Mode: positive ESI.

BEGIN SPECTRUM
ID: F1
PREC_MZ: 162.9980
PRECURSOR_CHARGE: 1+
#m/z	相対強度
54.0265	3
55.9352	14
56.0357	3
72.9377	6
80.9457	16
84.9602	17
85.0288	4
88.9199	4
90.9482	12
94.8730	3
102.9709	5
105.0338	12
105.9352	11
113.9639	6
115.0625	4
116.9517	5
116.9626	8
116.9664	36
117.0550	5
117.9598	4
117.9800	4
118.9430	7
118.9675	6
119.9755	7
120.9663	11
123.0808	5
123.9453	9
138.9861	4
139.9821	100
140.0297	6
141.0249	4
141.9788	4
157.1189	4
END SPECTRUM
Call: Likely inorganic or metal-containing ion. (p = 0.80). It comes off at 1.3 min.

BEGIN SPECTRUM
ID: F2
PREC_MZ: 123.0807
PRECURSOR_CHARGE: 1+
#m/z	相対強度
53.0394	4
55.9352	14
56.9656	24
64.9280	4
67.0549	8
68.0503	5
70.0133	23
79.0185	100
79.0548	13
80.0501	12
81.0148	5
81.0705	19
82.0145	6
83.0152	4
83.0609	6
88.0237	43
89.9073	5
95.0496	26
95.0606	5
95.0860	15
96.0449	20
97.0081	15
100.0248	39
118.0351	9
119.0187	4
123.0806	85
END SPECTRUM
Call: C8H11O+; most likely C8H10O as [M+H]+. No structure assigned. It comes off at 1.3 min.

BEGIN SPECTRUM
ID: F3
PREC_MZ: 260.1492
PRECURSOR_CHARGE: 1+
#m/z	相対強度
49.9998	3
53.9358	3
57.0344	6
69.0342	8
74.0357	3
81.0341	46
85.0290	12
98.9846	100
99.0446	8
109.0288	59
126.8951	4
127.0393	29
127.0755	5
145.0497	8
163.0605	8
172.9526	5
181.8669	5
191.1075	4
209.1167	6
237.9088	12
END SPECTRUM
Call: Best ion formula, uncertain: C12H22NO5+. (p = 0.83). It comes off at 1.3 min.
Fragment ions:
- 163.0605: C6H11O5+
- 145.0497: C6H9O4+
- 127.0755: C7H11O2+
- 127.0393: C6H7O3+
- 109.0288: C6H5O2+
- 99.0446: C5H7O2+
- 85.0290: C4H5O2+
- 81.0341: C5H5O+
- 69.0342: C4H5O+
- 57.0344: C3H5O+

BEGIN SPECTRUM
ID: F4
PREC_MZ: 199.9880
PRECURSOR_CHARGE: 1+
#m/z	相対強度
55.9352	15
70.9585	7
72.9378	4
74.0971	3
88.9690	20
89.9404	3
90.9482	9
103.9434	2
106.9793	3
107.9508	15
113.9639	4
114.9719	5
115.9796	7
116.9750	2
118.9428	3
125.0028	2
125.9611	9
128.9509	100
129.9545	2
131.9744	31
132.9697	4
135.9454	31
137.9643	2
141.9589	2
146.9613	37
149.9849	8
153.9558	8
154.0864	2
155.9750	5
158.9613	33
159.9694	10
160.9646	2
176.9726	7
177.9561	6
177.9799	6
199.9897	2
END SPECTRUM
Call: Likely inorganic or metal-containing ion. (p = 0.80). It comes off at 1.3 min.

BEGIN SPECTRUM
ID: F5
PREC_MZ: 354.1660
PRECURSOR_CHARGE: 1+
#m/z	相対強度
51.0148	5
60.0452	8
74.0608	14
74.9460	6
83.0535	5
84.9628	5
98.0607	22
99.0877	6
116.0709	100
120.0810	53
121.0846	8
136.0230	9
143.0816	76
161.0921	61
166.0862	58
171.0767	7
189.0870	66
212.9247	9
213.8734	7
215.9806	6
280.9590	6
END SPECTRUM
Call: [M+H]+ of C16H23N3O6; probably Ser-Thr-Phe, CC(O)C(NC(=O)C(N)CO)C(=O)NC(Cc1ccccc1)C(=O)O or a near isomer. (p = 0.72). It comes off at 1.4 min.
Fragment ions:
- 189.0870: C7H13N2O4+
- 171.0767: C7H11N2O3+
- 166.0862: C9H12NO2+
- 161.0921: C6H13N2O3+
- 143.0816: C6H11N2O2+
- 120.0810: C8H10N+
- 116.0709: C5H10NO2+
- 98.0607: C5H8NO+
- 74.0608: C3H8NO+
- 60.0452: C2H6NO+
Structure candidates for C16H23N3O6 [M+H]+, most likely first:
- Ser-Thr-Phe, CC(O)C(NC(=O)C(N)CO)C(=O)NC(Cc1ccccc1)C(=O)O: 0.72
- other: 0.28

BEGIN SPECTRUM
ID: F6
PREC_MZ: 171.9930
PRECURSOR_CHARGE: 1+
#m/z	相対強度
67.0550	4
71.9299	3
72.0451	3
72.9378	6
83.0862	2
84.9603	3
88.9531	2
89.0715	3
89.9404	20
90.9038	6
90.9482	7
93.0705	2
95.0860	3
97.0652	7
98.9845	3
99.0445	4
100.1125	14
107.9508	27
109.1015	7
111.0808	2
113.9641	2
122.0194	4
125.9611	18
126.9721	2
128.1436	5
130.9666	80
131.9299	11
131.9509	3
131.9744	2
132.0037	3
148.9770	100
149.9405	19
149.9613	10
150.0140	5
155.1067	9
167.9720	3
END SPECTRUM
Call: Likely inorganic or metal-containing ion. (p = 0.80). It comes off at 1.4 min.

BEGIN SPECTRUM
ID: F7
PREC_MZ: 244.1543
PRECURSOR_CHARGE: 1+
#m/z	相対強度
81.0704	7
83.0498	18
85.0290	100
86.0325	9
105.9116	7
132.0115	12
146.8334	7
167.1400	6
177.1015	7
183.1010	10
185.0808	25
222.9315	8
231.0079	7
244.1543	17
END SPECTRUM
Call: Best ion formula, uncertain: C12H22NO4+. A better scan would help confirm this. (p = 0.89). It comes off at 1.4 min.
Fragment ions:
- 244.1543: C12H22NO4+ precursor
- 185.0808: C9H13O4+
- 85.0290: C4H5O2+
- 83.0498: C5H7O+
- 81.0704: C6H9+

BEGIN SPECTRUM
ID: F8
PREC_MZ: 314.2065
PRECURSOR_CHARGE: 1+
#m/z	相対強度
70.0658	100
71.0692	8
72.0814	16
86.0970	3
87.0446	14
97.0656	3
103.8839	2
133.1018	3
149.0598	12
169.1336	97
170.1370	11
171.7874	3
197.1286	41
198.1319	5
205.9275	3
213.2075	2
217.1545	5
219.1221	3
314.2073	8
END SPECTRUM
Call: [M+H]+ of C15H27N3O4; probably Pro-Val-Val, CC(C)C(NC(=O)C(NC(=O)C1CCCN1)C(C)C)C(=O)O or a near isomer. (p = 0.75). It comes off at 1.4 min.
Fragment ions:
- 314.2073: C15H28N3O4+ precursor
- 217.1545: C10H21N2O3+
- 197.1286: C10H17N2O2+
- 169.1336: C9H17N2O+
- 149.0598: C9H9O2+
- 87.0446: C4H7O2+
- 72.0814: C4H10N+
- 70.0658: C4H8N+
Structure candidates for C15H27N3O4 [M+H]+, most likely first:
- Pro-Val-Val, CC(C)C(NC(=O)C(NC(=O)C1CCCN1)C(C)C)C(=O)O: 0.75
- other: 0.25

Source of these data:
Source: Homo sapiens
Instrument: Q Exactive
Study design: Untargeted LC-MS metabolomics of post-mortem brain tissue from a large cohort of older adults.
Material: brain tissue
Dataset: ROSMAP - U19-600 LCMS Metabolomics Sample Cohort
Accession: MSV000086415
